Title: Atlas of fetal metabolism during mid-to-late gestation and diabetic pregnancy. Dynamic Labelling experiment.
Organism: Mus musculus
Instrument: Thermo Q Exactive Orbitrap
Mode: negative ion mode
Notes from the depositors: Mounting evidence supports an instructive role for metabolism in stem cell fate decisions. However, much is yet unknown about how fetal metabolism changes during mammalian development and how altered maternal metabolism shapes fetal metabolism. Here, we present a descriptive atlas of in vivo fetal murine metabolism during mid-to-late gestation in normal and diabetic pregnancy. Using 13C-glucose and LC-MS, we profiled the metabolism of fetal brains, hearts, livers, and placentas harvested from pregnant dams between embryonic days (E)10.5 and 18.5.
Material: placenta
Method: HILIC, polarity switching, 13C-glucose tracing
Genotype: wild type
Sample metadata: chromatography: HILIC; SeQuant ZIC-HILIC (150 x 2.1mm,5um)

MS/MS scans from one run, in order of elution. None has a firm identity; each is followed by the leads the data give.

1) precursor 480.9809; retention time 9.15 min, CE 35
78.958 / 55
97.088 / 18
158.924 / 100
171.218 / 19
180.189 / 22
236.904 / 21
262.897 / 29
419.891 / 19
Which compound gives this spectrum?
[M-H]- of C10H17N2O14P3; best candidate, uncertain: TTP, Cc1cn(C2CC(O)C(COP(=O)(O)OP(=O)(O)OP(=O)(O)O)O2)c(=O)[nH]c1=O. Some main peaks are unassigned, so the spectrum may be mixed.

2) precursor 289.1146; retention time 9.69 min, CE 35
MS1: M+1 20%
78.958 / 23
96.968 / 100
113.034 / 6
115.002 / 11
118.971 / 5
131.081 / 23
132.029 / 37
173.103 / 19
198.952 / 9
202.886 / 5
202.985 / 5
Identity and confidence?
Ion formula probably C10H17N4O6-. Some main peaks are unassigned, so the spectrum may be mixed.

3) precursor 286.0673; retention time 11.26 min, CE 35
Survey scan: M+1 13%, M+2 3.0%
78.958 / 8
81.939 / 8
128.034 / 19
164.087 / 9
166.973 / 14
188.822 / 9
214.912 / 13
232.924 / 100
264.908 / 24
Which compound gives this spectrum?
Ion formula probably C10H12N3O7-. This ion alone may not settle the call. Some main peaks are unassigned, so the spectrum may be mixed.

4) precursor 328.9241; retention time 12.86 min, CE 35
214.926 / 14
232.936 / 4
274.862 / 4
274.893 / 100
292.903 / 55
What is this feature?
Likely inorganic or metal-containing ion.

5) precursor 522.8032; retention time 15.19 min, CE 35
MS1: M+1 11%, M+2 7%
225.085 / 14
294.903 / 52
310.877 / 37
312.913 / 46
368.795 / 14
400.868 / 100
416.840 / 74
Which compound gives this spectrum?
Likely inorganic or metal-containing ion.

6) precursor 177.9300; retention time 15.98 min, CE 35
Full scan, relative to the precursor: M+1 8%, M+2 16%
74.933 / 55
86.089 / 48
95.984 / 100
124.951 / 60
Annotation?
Likely inorganic or metal-containing ion.

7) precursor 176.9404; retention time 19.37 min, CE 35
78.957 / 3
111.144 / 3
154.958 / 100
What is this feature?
Likely inorganic or metal-containing ion.

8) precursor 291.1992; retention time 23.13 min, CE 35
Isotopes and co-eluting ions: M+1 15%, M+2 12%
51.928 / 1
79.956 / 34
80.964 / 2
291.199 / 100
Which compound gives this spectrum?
Ion formula probably C15H31O3S-.

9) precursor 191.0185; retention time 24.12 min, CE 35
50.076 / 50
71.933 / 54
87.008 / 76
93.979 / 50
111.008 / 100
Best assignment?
Ion formula probably C6H7O7-. The spectrum may be mixed.

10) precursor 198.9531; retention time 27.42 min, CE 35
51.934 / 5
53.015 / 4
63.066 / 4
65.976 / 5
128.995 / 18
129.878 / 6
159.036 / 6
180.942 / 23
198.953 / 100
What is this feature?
Precursor loses H2O to 180.942. No confident formula. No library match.
